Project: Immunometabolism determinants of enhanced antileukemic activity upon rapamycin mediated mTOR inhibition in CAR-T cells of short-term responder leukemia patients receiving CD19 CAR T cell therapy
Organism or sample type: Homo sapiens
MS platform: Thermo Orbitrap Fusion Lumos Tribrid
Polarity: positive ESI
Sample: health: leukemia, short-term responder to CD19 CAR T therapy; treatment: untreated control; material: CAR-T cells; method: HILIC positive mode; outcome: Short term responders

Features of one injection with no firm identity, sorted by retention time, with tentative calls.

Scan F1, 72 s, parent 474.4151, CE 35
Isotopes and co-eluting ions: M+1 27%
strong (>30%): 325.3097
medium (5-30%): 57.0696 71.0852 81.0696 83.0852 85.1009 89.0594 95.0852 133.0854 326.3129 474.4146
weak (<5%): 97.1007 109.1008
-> Ranked ion formulas (unconfirmed): C27H56NO5+ 0.90. The first would be C27H52O5 as [M+NH4]+. If C27H56NO5+: fragments: 325.3097 C21H41O2+, 109.1008 C8H13+, 97.1007 C7H13+, 95.0852 C7H11+, 85.1009 C6H13+, 83.0852 C6H11+, 81.0696 C6H9+, 71.0852 C5H11+, 57.0696 C4H9+. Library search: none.

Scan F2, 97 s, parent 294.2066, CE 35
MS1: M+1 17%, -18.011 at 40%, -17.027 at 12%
strong (>30%): 57.0697 [C4H9+] 85.0282 [C4H5O2+] 122.0597 [C7H8NO+ loss of C10H20O2] 123.0801 [C8H11O+ loss of C9H17NO2] 137.0592 [C8H9O2+ loss of C9H19NO] 164.0703 [C9H10NO2+ loss of C8H18O] 165.0538 [C9H9O3+ loss of C8H19N] 175.1116 [C12H15O+ loss of C5H13NO2] 193.1218 [C12H17O2+ loss of C5H11NO] 221.1179 294.2070 [precursor]
medium (5-30%): 60.9099 91.0540 [C7H7+] 111.0387 143.0871 147.1163 [C11H15+ loss of C6H13NO3] 181.0293 182.0814 [C9H12NO3+ loss of C8H16] 230.8957 238.9921 243.8138 243.8279
-> Ion C17H28NO3+, likely [M+H]+ of C17H27NO3; structure open.

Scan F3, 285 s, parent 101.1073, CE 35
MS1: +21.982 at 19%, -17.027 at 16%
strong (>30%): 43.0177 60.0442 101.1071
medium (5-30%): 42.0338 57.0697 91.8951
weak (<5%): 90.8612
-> Tentative composition C5H13N2+. The call may need more than this one scan. Much of the strong signal is not assigned to this ion.

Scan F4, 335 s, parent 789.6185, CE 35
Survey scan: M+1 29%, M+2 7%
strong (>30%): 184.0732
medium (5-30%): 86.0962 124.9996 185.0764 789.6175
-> Likely the lipid PC 36:1 (C44H86NO8P, [M+H]+). What was isolated is the M+1 isotope of that ion.

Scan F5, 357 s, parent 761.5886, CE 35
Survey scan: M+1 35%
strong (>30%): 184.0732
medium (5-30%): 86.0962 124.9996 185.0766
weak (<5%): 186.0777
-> Likely the lipid PC 34:1 (C42H82NO8P, [M+H]+). What was isolated is the M+1 isotope of that ion.

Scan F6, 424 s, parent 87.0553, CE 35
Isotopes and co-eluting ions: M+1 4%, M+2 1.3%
strong (>30%): 43.0177 [C2H3O+ loss of CH4N2] 45.0446 87.0551 [precursor]
medium (5-30%): 60.0442 [C2H6NO+ loss of HCN]
-> Ion C3H7N2O+, likely [M+H]+ of C3H6N2O; structure open.

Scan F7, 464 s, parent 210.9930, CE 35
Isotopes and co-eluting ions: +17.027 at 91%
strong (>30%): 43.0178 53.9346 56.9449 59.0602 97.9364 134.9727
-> Likely inorganic or metal-containing ion.

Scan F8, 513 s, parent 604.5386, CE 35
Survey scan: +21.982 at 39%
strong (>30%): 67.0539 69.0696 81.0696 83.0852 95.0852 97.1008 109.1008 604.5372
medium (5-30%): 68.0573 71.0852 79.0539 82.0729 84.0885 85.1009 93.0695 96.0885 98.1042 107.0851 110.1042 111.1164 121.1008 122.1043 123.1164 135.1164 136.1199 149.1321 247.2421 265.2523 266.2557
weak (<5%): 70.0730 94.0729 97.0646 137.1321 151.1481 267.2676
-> Tentative composition C39H71O4+.

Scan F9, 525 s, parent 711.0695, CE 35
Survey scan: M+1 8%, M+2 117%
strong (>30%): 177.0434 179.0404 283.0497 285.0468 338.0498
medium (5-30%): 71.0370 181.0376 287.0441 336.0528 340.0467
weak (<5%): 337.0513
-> Formula: undetermined. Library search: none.

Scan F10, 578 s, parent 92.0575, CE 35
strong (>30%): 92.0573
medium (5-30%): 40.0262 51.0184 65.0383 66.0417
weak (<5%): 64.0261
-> Neutral losses: C2H4 to 64.0261. Formula: undetermined. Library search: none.

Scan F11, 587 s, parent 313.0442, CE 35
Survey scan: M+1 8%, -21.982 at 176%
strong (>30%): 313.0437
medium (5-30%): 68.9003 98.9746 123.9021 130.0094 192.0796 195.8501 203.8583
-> Likely inorganic or metal-containing ion.

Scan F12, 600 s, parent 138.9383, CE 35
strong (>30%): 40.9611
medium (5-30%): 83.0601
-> Neutral losses: H3PO4 to 40.9611. Formula: undetermined. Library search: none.

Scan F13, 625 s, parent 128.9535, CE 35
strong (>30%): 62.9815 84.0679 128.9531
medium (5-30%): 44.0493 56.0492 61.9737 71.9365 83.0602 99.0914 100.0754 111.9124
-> Formula: undetermined. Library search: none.

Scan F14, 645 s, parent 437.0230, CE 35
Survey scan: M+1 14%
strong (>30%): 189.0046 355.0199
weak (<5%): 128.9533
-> Ranked ion formulas (unconfirmed): C10H16N4NaO10P2+ 0.30. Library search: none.

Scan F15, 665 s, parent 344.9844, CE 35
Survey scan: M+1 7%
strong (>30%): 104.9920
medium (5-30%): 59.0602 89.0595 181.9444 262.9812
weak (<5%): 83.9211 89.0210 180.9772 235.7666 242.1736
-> Small ions: 89.0595 C4H9O2+, 59.0602 C2H7N2+. Formula: undetermined. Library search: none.

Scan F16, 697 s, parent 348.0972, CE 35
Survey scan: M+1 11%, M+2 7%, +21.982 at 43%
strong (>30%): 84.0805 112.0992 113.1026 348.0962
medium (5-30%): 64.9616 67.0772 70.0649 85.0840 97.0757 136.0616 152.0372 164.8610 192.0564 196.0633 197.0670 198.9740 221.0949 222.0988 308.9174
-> Ion C10H23N2O7S2+, likely [M+H]+ of C10H22N2O7S2; structure open. What was isolated is the M+1 isotope of that ion.

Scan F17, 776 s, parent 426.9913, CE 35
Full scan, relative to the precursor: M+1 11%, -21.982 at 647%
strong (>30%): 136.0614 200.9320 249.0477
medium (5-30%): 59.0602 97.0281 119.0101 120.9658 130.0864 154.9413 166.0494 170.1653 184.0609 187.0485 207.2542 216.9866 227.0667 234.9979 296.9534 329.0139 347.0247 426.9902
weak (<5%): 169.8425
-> Tentative composition C9H14N2NaO12P2+.

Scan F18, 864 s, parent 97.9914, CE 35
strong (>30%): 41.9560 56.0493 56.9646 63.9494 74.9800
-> Likely inorganic or metal-containing ion.
